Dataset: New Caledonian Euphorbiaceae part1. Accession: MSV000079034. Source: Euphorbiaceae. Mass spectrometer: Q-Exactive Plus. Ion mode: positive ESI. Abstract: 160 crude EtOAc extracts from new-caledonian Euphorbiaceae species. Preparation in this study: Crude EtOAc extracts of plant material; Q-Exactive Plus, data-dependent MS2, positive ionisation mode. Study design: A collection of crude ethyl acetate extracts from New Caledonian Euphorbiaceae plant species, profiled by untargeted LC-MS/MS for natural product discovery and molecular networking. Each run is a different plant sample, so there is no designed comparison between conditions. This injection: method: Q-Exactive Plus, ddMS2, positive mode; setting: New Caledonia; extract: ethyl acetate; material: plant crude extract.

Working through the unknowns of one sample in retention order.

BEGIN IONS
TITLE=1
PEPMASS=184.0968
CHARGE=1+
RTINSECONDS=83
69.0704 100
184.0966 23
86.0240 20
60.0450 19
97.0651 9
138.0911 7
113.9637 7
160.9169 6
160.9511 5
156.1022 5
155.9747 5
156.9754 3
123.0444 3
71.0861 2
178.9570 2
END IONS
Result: Low-mass fragments fit 138.0911 C8H12NO+, 97.0651 C6H9O+, 86.0240 C3H4NO2+, 69.0704 C5H9+.

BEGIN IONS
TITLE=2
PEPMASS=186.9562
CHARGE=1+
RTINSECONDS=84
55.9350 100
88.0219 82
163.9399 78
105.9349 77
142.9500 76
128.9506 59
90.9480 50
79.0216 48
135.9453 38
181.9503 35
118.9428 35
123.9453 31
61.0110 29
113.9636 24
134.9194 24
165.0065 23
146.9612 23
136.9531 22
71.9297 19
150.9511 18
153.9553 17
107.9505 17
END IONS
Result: Likely inorganic or metal-containing ion. Confidence 0.80.

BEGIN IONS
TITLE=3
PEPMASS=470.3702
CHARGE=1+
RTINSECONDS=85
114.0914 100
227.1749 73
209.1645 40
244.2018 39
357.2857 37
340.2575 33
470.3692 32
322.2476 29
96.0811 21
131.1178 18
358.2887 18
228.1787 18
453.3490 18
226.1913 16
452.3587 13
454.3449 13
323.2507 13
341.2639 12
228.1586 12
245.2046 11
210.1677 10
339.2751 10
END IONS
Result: Low-mass fragments fit 131.1178 C6H15N2O+, 114.0914 C6H12NO+, 96.0811 C6H10N+.

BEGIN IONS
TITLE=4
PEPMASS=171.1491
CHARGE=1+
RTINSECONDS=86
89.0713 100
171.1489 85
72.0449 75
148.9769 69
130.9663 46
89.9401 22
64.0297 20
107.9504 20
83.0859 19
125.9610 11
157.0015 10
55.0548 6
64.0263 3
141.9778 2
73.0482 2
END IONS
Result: Low-mass fragments fit 89.0713 C3H9N2O+, 83.0859 C6H11+, 72.0449 C3H6NO+.

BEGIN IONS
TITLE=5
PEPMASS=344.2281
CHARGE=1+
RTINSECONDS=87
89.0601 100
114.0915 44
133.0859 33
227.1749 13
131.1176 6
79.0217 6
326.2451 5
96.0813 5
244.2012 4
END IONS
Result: Low-mass fragments fit 131.1176 C6H15N2O+, 114.0915 C6H12NO+, 89.0601 C4H9O2+.

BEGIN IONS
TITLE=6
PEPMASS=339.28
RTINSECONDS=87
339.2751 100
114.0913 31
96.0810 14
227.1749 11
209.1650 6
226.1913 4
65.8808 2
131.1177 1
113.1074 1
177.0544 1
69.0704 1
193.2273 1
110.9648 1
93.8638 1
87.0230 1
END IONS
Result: Low-mass fragments fit 114.0913 C6H12NO+, 96.0810 C6H10N+.

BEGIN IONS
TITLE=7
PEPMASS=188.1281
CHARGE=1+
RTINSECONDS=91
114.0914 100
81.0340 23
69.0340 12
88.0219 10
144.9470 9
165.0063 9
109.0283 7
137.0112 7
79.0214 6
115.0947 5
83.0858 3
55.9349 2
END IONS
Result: Low-mass fragments fit 114.0914 C6H12NO+.

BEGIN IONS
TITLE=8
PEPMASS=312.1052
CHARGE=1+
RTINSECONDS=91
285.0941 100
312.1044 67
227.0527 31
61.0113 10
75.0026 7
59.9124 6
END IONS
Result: No confident match or formula.

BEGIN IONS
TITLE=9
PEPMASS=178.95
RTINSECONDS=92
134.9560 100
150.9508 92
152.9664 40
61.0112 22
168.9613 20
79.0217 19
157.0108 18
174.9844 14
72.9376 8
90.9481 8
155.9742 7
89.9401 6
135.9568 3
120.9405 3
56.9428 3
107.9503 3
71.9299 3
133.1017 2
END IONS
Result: Likely inorganic or metal-containing ion. Confidence 0.80.

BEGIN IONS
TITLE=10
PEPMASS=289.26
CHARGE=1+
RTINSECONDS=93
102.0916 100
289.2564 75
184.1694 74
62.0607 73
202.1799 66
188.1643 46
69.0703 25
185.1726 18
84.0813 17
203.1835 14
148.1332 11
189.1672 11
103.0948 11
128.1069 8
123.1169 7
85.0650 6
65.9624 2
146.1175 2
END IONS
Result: Low-mass fragments fit 148.1332 C7H18NO2+, 128.1069 C7H14NO+, 123.1169 C9H15+, 102.0916 C5H12NO+, 85.0650 C5H9O+, 84.0813 C5H10N+, 69.0703 C5H9+.

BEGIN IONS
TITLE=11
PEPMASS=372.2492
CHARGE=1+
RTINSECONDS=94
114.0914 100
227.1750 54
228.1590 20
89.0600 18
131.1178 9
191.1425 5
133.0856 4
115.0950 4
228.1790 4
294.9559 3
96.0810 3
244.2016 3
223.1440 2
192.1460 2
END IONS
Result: Low-mass fragments fit 131.1178 C6H15N2O+, 114.0914 C6H12NO+, 89.0600 C4H9O2+.

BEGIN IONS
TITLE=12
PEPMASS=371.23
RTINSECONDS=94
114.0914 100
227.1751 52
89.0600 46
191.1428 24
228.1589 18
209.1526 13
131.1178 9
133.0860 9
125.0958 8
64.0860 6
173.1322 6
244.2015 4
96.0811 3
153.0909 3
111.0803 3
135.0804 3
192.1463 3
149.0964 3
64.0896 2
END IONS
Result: Low-mass fragments fit 173.1322 C13H17+, 131.1178 C6H15N2O+, 125.0958 C8H13O+, 114.0914 C6H12NO+, 89.0600 C4H9O2+.

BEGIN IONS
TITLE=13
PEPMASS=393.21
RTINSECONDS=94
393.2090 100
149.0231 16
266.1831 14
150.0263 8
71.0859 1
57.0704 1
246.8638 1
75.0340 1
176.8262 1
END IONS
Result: Low-mass fragments fit 149.0231 C8H5O3+, 71.0859 C5H11+, 57.0704 C4H9+.

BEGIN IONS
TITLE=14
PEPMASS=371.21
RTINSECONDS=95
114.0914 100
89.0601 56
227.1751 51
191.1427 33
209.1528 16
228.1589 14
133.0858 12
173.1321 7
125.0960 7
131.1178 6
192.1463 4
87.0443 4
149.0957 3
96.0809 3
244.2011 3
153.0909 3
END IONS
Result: Low-mass fragments fit 131.1178 C6H15N2O+, 125.0960 C8H13O+, 114.0914 C6H12NO+, 89.0601 C4H9O2+.

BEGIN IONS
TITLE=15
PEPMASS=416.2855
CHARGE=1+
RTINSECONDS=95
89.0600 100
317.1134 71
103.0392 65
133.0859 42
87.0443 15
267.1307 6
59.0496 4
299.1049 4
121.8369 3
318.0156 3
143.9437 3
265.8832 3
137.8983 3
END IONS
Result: Low-mass fragments fit 103.0392 C4H7O3+, 89.0600 C4H9O2+, 87.0443 C4H7O2+.

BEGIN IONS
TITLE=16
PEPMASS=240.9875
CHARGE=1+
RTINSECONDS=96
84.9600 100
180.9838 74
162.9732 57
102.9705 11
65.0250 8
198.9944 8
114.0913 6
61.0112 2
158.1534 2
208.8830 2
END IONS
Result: Likely inorganic or metal-containing ion. Confidence 0.80.

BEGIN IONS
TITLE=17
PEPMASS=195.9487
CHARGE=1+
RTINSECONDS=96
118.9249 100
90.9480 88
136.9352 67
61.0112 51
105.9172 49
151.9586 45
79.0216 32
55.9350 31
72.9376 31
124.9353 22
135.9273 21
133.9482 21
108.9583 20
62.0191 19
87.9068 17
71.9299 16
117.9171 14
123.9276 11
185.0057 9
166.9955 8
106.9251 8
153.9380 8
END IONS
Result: Likely inorganic or metal-containing ion. Confidence 0.80.

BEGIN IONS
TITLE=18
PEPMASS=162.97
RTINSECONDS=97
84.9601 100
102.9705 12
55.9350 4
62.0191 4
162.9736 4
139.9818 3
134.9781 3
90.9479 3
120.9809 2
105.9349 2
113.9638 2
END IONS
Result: Likely inorganic or metal-containing ion. Confidence 0.80.

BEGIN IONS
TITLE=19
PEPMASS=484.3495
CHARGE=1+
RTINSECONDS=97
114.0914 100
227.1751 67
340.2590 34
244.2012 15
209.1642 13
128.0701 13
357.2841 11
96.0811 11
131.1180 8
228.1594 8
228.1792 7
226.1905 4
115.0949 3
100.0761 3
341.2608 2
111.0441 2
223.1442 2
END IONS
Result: Low-mass fragments fit 131.1180 C6H15N2O+, 114.0914 C6H12NO+, 96.0811 C6H10N+.

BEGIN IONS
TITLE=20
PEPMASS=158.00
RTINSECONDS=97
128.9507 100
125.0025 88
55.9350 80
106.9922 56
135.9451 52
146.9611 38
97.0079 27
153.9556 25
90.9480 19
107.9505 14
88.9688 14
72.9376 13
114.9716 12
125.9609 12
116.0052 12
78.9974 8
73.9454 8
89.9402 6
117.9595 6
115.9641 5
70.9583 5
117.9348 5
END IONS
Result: Likely inorganic or metal-containing ion. Confidence 0.80.

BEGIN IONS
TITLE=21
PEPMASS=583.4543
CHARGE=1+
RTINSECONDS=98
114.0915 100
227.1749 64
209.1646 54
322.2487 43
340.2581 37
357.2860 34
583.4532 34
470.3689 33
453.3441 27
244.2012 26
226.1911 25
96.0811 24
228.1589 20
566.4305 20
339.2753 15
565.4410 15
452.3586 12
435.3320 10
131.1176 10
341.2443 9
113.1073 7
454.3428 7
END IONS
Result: Low-mass fragments fit 131.1176 C6H15N2O+, 114.0915 C6H12NO+, 113.1073 C6H13N2+, 96.0811 C6H10N+.

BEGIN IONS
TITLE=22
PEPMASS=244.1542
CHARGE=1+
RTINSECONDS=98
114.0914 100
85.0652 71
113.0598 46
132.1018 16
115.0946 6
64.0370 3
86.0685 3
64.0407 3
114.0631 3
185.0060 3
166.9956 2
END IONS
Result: Low-mass fragments fit 132.1018 C6H14NO2+, 114.0914 C6H12NO+, 113.0598 C6H9O2+, 85.0652 C5H9O+.
